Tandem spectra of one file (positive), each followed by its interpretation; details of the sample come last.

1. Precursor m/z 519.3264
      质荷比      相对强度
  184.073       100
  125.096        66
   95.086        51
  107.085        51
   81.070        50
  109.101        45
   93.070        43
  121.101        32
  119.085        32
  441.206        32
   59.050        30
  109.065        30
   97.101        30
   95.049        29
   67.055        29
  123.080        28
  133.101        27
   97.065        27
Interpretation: By mass alone: 133.101 C10H13+, 119.085 C9H11+, 109.101 C8H13+, 107.085 C8H11+, 97.101 C7H13+, 95.086 C7H11+, 93.070 C7H9+, 81.070 C6H9+, 67.055 C5H7+, 59.050 C3H7O+. Elutes at 3.8 min.

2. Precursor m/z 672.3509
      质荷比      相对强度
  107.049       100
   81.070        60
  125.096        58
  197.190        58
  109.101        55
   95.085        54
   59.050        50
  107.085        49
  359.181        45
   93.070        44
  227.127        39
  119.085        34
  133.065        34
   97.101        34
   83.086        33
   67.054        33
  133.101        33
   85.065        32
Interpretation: Best ion formula, uncertain: C31H55NNaO13+. This ion alone may not settle the call. Elutes at 3.8 min.
Peaks: 227.127 C12H19O4+; 197.190 C13H25O+; 133.101 C10H13+; 133.065 C9H9O+; 119.085 C9H11+; 109.101 C8H13+; 107.085 C8H11+; 107.049 C7H7O+; 97.101 C7H13+; 95.085 C7H11+; 93.070 C7H9+; 85.065 C5H9O+; 83.086 C6H11+; 81.070 C6H9+; 67.054 C5H7+; 59.050 C3H7O+

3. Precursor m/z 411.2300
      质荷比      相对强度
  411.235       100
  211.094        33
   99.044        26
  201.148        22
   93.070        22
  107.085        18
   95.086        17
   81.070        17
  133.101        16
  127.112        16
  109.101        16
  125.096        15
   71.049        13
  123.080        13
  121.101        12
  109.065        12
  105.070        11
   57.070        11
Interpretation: By mass alone: 133.101 C10H13+, 109.101 C8H13+, 107.085 C8H11+, 105.070 C8H9+, 95.086 C7H11+, 93.070 C7H9+, 81.070 C6H9+, 57.070 C4H9+. Elutes at 3.8 min.

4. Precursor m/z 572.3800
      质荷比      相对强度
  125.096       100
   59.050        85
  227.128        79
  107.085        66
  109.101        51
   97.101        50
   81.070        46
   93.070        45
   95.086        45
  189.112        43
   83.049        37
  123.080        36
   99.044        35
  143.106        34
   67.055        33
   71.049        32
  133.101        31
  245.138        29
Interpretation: Likely formula C30H50O9 ([M+NH4]+, ion C30H54NO9+). This scan alone may not settle the call. Elutes at 3.8 min.
Peaks: 245.138 C12H21O5+; 227.128 C12H19O4+; 189.112 C9H17O4+; 143.106 C8H15O2+; 133.101 C10H13+; 109.101 C8H13+; 107.085 C8H11+; 99.044 C5H7O2+; 97.101 C7H13+; 95.086 C7H11+; 93.070 C7H9+; 83.049 C5H7O+; 81.070 C6H9+; 71.049 C4H7O+; 67.055 C5H7+; 59.050 C3H7O+

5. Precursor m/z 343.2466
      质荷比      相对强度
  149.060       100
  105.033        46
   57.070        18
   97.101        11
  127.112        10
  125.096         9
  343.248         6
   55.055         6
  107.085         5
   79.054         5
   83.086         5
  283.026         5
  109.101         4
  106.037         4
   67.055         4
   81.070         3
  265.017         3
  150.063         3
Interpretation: Composition C19H35O5+; not identified further. This scan alone may not settle the call. Elutes at 3.8 min.
Peaks: 343.248 precursor; 149.060 C9H9O2+; 127.112 C8H15O+; 109.101 C8H13+; 107.085 C8H11+; 105.033 C7H5O+; 97.101 C7H13+; 83.086 C6H11+; 79.054 C6H7+; 57.070 C4H9+; 55.055 C4H7+

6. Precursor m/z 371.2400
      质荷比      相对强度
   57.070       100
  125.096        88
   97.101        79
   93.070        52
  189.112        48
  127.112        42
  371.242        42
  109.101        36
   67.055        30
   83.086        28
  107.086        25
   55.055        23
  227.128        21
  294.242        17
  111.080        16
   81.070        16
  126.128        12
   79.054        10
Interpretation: Best ion formula, uncertain: C20H35O6+. Elutes at 3.8 min.
Peaks: 371.242 precursor; 227.128 C12H19O4+; 189.112 C9H17O4+; 127.112 C8H15O+; 111.080 C7H11O+; 109.101 C8H13+; 107.086 C8H11+; 97.101 C7H13+; 93.070 C7H9+; 83.086 C6H11+; 81.070 C6H9+; 79.054 C6H7+; 67.055 C5H7+; 57.070 C4H9+; 55.055 C4H7+

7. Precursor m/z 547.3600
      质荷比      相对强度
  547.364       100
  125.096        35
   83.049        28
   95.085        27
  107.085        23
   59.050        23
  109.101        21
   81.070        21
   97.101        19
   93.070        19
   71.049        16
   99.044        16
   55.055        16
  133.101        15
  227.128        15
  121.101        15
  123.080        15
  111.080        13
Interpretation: By mass alone: 133.101 C10H13+, 109.101 C8H13+, 107.085 C8H11+, 97.101 C7H13+, 95.085 C7H11+, 93.070 C7H9+, 81.070 C6H9+, 59.050 C3H7O+, 55.055 C4H7+. Candidate ion formulas, none certain: C32H51O7+ (score 0.33, explains 100%). Elutes at 3.7 min.

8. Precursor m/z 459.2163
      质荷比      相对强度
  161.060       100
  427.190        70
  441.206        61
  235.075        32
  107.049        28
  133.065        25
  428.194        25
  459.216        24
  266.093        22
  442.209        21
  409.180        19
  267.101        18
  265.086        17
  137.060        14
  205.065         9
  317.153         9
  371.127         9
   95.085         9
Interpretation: Losses from the precursor: H2O to 441.206, CH4O to 427.190. By mass alone: 95.085 C7H11+. Candidate ion formulas, none certain: C21H35N2O7S+ (score 0.12, explains 95%). Elutes at 3.8 min.

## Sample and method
Sample origin: Homo sapiens
Mass spectrometer: Q Exactive
Study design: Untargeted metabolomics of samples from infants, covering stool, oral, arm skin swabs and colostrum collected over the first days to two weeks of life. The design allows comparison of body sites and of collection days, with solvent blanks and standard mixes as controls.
Extract: ethanol-water (9:1)
Method: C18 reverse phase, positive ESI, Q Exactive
Time: day 8
Material: oral cavity swab
Keywords: SEED, untargeted metabolomics, fecal
Accession: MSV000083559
